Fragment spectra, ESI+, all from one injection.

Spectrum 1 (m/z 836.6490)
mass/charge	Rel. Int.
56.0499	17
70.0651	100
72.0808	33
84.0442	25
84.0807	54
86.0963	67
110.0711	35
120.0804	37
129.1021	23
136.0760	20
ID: Low-mass fragments fit 110.0711 C5H8N3+, 86.0963 C5H12N+, 84.0807 C5H10N+, 84.0442 C4H6NO+, 72.0808 C4H10N+, 70.0651 C4H8N+, 56.0499 C3H6N+. Possible markers: 110.0711 (histidine immonium), 86.0963 (leucine or isoleucine immonium), 84.0807 (lysine or pipecolate immonium). Retention 5.2 min.

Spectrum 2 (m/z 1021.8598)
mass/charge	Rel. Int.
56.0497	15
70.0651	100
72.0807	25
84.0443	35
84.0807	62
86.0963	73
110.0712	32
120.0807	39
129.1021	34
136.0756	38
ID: Low-mass fragments fit 110.0712 C5H8N3+, 86.0963 C5H12N+, 84.0807 C5H10N+, 84.0443 C4H6NO+, 72.0807 C4H10N+, 70.0651 C4H8N+, 56.0497 C3H6N+. Possible markers: 110.0712 (histidine immonium), 86.0963 (leucine or isoleucine immonium), 84.0807 (lysine or pipecolate immonium). Retention 5.3 min.

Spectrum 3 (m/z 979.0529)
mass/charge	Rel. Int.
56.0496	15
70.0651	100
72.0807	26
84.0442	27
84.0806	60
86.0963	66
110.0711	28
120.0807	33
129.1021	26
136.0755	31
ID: Low-mass fragments fit 110.0711 C5H8N3+, 86.0963 C5H12N+, 84.0806 C5H10N+, 84.0442 C4H6NO+, 72.0807 C4H10N+, 70.0651 C4H8N+, 56.0496 C3H6N+. Possible markers: 110.0711 (histidine immonium), 86.0963 (leucine or isoleucine immonium), 84.0806 (lysine or pipecolate immonium). Retention 5.4 min.

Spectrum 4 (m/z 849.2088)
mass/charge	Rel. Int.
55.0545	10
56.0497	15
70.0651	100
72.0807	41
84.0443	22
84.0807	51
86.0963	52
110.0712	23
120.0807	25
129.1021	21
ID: Low-mass fragments fit 110.0712 C5H8N3+, 86.0963 C5H12N+, 84.0807 C5H10N+, 84.0443 C4H6NO+, 72.0807 C4H10N+, 70.0651 C4H8N+, 56.0497 C3H6N+, 55.0545 C4H7+. Possible markers: 110.0712 (histidine immonium), 86.0963 (leucine or isoleucine immonium), 84.0807 (lysine or pipecolate immonium). Retention 5.2 min.

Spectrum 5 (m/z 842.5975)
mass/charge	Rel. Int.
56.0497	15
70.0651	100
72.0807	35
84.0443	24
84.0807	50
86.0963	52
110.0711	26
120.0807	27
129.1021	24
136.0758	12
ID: Low-mass fragments fit 110.0711 C5H8N3+, 86.0963 C5H12N+, 84.0807 C5H10N+, 84.0443 C4H6NO+, 72.0807 C4H10N+, 70.0651 C4H8N+, 56.0497 C3H6N+. Possible markers: 110.0711 (histidine immonium), 86.0963 (leucine or isoleucine immonium), 84.0807 (lysine or pipecolate immonium). Retention 5.2 min.

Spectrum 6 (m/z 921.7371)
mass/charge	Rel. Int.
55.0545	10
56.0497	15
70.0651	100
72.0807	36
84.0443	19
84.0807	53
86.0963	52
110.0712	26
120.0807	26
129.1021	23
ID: Low-mass fragments fit 110.0712 C5H8N3+, 86.0963 C5H12N+, 84.0807 C5H10N+, 84.0443 C4H6NO+, 72.0807 C4H10N+, 70.0651 C4H8N+, 56.0497 C3H6N+, 55.0545 C4H7+. Possible markers: 110.0712 (histidine immonium), 86.0963 (leucine or isoleucine immonium), 84.0807 (lysine or pipecolate immonium). Retention 5.1 min.

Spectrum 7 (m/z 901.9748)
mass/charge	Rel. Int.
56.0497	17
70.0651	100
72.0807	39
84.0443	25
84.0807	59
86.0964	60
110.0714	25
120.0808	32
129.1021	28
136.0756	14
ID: Low-mass fragments fit 110.0714 C5H8N3+, 86.0964 C5H12N+, 84.0807 C5H10N+, 84.0443 C4H6NO+, 72.0807 C4H10N+, 70.0651 C4H8N+, 56.0497 C3H6N+. Possible markers: 110.0714 (histidine immonium), 86.0964 (leucine or isoleucine immonium), 84.0807 (lysine or pipecolate immonium). Retention 5.2 min.

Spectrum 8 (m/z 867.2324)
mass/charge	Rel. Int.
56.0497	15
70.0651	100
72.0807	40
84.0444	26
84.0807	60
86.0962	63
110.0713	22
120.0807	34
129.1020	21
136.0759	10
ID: Low-mass fragments fit 110.0713 C5H8N3+, 86.0962 C5H12N+, 84.0807 C5H10N+, 84.0444 C4H6NO+, 72.0807 C4H10N+, 70.0651 C4H8N+, 56.0497 C3H6N+. Possible markers: 110.0713 (histidine immonium), 86.0962 (leucine or isoleucine immonium), 84.0807 (lysine or pipecolate immonium). Retention 5.2 min.

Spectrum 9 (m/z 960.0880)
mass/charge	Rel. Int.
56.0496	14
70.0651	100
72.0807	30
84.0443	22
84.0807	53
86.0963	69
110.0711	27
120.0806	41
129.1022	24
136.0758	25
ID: Low-mass fragments fit 110.0711 C5H8N3+, 86.0963 C5H12N+, 84.0807 C5H10N+, 84.0443 C4H6NO+, 72.0807 C4H10N+, 70.0651 C4H8N+, 56.0496 C3H6N+. Possible markers: 110.0711 (histidine immonium), 86.0963 (leucine or isoleucine immonium), 84.0807 (lysine or pipecolate immonium). Retention 5.3 min.

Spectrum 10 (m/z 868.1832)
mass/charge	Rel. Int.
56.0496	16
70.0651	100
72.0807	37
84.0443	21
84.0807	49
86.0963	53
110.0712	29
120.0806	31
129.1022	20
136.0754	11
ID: Low-mass fragments fit 110.0712 C5H8N3+, 86.0963 C5H12N+, 84.0807 C5H10N+, 84.0443 C4H6NO+, 72.0807 C4H10N+, 70.0651 C4H8N+, 56.0496 C3H6N+. Possible markers: 110.0712 (histidine immonium), 86.0963 (leucine or isoleucine immonium), 84.0807 (lysine or pipecolate immonium). Retention 5.3 min.

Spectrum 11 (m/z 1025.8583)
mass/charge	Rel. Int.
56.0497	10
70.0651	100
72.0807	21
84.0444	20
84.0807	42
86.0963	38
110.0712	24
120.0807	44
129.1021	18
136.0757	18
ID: Low-mass fragments fit 110.0712 C5H8N3+, 86.0963 C5H12N+, 84.0807 C5H10N+, 84.0444 C4H6NO+, 72.0807 C4H10N+, 70.0651 C4H8N+, 56.0497 C3H6N+. Possible markers: 110.0712 (histidine immonium), 86.0963 (leucine or isoleucine immonium), 84.0807 (lysine or pipecolate immonium). Retention 5.3 min.

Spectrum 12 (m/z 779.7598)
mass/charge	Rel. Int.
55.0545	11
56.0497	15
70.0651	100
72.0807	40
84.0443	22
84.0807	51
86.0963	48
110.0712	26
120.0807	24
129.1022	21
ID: Low-mass fragments fit 110.0712 C5H8N3+, 86.0963 C5H12N+, 84.0807 C5H10N+, 84.0443 C4H6NO+, 72.0807 C4H10N+, 70.0651 C4H8N+, 56.0497 C3H6N+, 55.0545 C4H7+. Possible markers: 110.0712 (histidine immonium), 86.0963 (leucine or isoleucine immonium), 84.0807 (lysine or pipecolate immonium). Retention 5.2 min.

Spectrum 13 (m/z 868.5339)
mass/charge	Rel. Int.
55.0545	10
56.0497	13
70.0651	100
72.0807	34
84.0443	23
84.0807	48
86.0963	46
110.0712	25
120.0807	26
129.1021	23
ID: Low-mass fragments fit 110.0712 C5H8N3+, 86.0963 C5H12N+, 84.0807 C5H10N+, 84.0443 C4H6NO+, 72.0807 C4H10N+, 70.0651 C4H8N+, 56.0497 C3H6N+, 55.0545 C4H7+. Possible markers: 110.0712 (histidine immonium), 86.0963 (leucine or isoleucine immonium), 84.0807 (lysine or pipecolate immonium). Retention 5.3 min.

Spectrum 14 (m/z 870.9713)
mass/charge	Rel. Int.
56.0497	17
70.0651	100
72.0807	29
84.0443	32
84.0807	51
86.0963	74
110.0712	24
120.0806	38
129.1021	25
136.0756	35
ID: Low-mass fragments fit 110.0712 C5H8N3+, 86.0963 C5H12N+, 84.0807 C5H10N+, 84.0443 C4H6NO+, 72.0807 C4H10N+, 70.0651 C4H8N+, 56.0497 C3H6N+. Possible markers: 110.0712 (histidine immonium), 86.0963 (leucine or isoleucine immonium), 84.0807 (lysine or pipecolate immonium). Retention 5.4 min.

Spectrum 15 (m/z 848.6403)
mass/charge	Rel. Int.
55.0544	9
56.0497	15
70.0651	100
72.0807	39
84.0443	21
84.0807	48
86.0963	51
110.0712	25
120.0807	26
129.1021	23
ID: Low-mass fragments fit 110.0712 C5H8N3+, 86.0963 C5H12N+, 84.0807 C5H10N+, 84.0443 C4H6NO+, 72.0807 C4H10N+, 70.0651 C4H8N+, 56.0497 C3H6N+, 55.0544 C4H7+. Possible markers: 110.0712 (histidine immonium), 86.0963 (leucine or isoleucine immonium), 84.0807 (lysine or pipecolate immonium). Retention 5.2 min.

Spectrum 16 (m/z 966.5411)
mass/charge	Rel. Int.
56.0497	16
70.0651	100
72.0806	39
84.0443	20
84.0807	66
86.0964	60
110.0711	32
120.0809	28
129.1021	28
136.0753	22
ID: Low-mass fragments fit 110.0711 C5H8N3+, 86.0964 C5H12N+, 84.0807 C5H10N+, 84.0443 C4H6NO+, 72.0806 C4H10N+, 70.0651 C4H8N+, 56.0497 C3H6N+. Possible markers: 110.0711 (histidine immonium), 86.0964 (leucine or isoleucine immonium), 84.0807 (lysine or pipecolate immonium). Retention 5.2 min.

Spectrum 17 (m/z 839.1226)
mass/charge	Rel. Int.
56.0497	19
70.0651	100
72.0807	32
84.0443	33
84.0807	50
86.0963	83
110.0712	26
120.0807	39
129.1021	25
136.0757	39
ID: Low-mass fragments fit 110.0712 C5H8N3+, 86.0963 C5H12N+, 84.0807 C5H10N+, 84.0443 C4H6NO+, 72.0807 C4H10N+, 70.0651 C4H8N+, 56.0497 C3H6N+. Possible markers: 110.0712 (histidine immonium), 86.0963 (leucine or isoleucine immonium), 84.0807 (lysine or pipecolate immonium). Retention 5.1 min.

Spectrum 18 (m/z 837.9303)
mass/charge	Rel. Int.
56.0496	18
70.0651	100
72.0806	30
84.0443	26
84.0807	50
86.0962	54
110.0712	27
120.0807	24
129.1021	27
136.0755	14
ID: Low-mass fragments fit 110.0712 C5H8N3+, 86.0962 C5H12N+, 84.0807 C5H10N+, 84.0443 C4H6NO+, 72.0806 C4H10N+, 70.0651 C4H8N+, 56.0496 C3H6N+. Possible markers: 110.0712 (histidine immonium), 86.0962 (leucine or isoleucine immonium), 84.0807 (lysine or pipecolate immonium). Retention 5.2 min.

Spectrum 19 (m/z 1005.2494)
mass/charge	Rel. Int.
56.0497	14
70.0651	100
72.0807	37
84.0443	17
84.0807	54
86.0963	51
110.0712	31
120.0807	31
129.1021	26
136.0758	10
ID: Low-mass fragments fit 110.0712 C5H8N3+, 86.0963 C5H12N+, 84.0807 C5H10N+, 84.0443 C4H6NO+, 72.0807 C4H10N+, 70.0651 C4H8N+, 56.0497 C3H6N+. Possible markers: 110.0712 (histidine immonium), 86.0963 (leucine or isoleucine immonium), 84.0807 (lysine or pipecolate immonium). Retention 5.2 min.

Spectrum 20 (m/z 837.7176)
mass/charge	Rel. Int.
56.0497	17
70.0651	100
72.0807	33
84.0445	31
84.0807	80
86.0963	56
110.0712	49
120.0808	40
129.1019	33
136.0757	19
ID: Low-mass fragments fit 110.0712 C5H8N3+, 86.0963 C5H12N+, 84.0807 C5H10N+, 84.0445 C4H6NO+, 72.0807 C4H10N+, 70.0651 C4H8N+, 56.0497 C3H6N+. Possible markers: 110.0712 (histidine immonium), 86.0963 (leucine or isoleucine immonium), 84.0807 (lysine or pipecolate immonium). Retention 5.3 min.

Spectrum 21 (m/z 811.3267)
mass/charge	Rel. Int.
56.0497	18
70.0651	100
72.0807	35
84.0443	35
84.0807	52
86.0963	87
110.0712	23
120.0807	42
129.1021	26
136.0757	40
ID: Low-mass fragments fit 110.0712 C5H8N3+, 86.0963 C5H12N+, 84.0807 C5H10N+, 84.0443 C4H6NO+, 72.0807 C4H10N+, 70.0651 C4H8N+, 56.0497 C3H6N+. Possible markers: 110.0712 (histidine immonium), 86.0963 (leucine or isoleucine immonium), 84.0807 (lysine or pipecolate immonium). Retention 5.4 min.

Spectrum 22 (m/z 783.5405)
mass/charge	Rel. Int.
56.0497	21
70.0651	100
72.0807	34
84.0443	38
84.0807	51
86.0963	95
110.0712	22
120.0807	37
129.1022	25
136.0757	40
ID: Low-mass fragments fit 110.0712 C5H8N3+, 86.0963 C5H12N+, 84.0807 C5H10N+, 84.0443 C4H6NO+, 72.0807 C4H10N+, 70.0651 C4H8N+, 56.0497 C3H6N+. Possible markers: 110.0712 (histidine immonium), 86.0963 (leucine or isoleucine immonium), 84.0807 (lysine or pipecolate immonium). Retention 5.3 min.

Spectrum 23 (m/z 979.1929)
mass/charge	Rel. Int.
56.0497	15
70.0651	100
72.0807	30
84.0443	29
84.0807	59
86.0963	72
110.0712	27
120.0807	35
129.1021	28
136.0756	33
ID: Low-mass fragments fit 110.0712 C5H8N3+, 86.0963 C5H12N+, 84.0807 C5H10N+, 84.0443 C4H6NO+, 72.0807 C4H10N+, 70.0651 C4H8N+, 56.0497 C3H6N+. Possible markers: 110.0712 (histidine immonium), 86.0963 (leucine or isoleucine immonium), 84.0807 (lysine or pipecolate immonium). Retention 5.3 min.

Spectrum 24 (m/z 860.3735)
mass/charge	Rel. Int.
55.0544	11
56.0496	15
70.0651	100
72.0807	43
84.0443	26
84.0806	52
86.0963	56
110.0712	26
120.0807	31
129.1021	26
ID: Low-mass fragments fit 110.0712 C5H8N3+, 86.0963 C5H12N+, 84.0806 C5H10N+, 84.0443 C4H6NO+, 72.0807 C4H10N+, 70.0651 C4H8N+, 56.0496 C3H6N+, 55.0544 C4H7+. Possible markers: 110.0712 (histidine immonium), 86.0963 (leucine or isoleucine immonium), 84.0806 (lysine or pipecolate immonium). Retention 5.1 min.

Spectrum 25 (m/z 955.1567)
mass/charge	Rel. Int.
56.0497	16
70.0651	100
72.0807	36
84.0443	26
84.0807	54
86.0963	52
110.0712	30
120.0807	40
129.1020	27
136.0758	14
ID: Low-mass fragments fit 110.0712 C5H8N3+, 86.0963 C5H12N+, 84.0807 C5H10N+, 84.0443 C4H6NO+, 72.0807 C4H10N+, 70.0651 C4H8N+, 56.0497 C3H6N+. Possible markers: 110.0712 (histidine immonium), 86.0963 (leucine or isoleucine immonium), 84.0807 (lysine or pipecolate immonium). Retention 5.3 min.

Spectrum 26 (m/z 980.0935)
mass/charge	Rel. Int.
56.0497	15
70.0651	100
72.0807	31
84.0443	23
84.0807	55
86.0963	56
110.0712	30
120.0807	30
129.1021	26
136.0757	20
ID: Low-mass fragments fit 110.0712 C5H8N3+, 86.0963 C5H12N+, 84.0807 C5H10N+, 84.0443 C4H6NO+, 72.0807 C4H10N+, 70.0651 C4H8N+, 56.0497 C3H6N+. Possible markers: 110.0712 (histidine immonium), 86.0963 (leucine or isoleucine immonium), 84.0807 (lysine or pipecolate immonium). Retention 5.1 min.

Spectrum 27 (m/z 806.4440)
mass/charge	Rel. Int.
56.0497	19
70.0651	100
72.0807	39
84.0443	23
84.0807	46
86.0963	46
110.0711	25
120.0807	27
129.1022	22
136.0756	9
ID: Low-mass fragments fit 110.0711 C5H8N3+, 86.0963 C5H12N+, 84.0807 C5H10N+, 84.0443 C4H6NO+, 72.0807 C4H10N+, 70.0651 C4H8N+, 56.0497 C3H6N+. Possible markers: 110.0711 (histidine immonium), 86.0963 (leucine or isoleucine immonium), 84.0807 (lysine or pipecolate immonium). Retention 5.2 min.

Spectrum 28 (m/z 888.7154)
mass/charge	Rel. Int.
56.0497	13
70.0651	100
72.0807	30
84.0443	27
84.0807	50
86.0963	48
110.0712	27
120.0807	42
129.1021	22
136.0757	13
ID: Low-mass fragments fit 110.0712 C5H8N3+, 86.0963 C5H12N+, 84.0807 C5H10N+, 84.0443 C4H6NO+, 72.0807 C4H10N+, 70.0651 C4H8N+, 56.0497 C3H6N+. Possible markers: 110.0712 (histidine immonium), 86.0963 (leucine or isoleucine immonium), 84.0807 (lysine or pipecolate immonium). Retention 5.3 min.

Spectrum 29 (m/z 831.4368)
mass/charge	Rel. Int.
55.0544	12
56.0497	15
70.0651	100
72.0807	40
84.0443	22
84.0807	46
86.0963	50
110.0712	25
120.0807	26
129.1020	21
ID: Low-mass fragments fit 110.0712 C5H8N3+, 86.0963 C5H12N+, 84.0807 C5H10N+, 84.0443 C4H6NO+, 72.0807 C4H10N+, 70.0651 C4H8N+, 56.0497 C3H6N+, 55.0544 C4H7+. Possible markers: 110.0712 (histidine immonium), 86.0963 (leucine or isoleucine immonium), 84.0807 (lysine or pipecolate immonium). Retention 5.2 min.

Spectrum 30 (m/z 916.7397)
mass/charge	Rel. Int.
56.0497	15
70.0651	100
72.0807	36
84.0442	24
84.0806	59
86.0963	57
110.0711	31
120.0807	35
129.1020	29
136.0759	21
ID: Low-mass fragments fit 110.0711 C5H8N3+, 86.0963 C5H12N+, 84.0806 C5H10N+, 84.0442 C4H6NO+, 72.0807 C4H10N+, 70.0651 C4H8N+, 56.0497 C3H6N+. Possible markers: 110.0711 (histidine immonium), 86.0963 (leucine or isoleucine immonium), 84.0806 (lysine or pipecolate immonium). Retention 5.2 min.

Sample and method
Source: Mus musculus
Instrument: Q Exactive
Extract: 70% methanol
Genotype: wild type
Material: liver
Project: BAAT knockout mouse metabolome
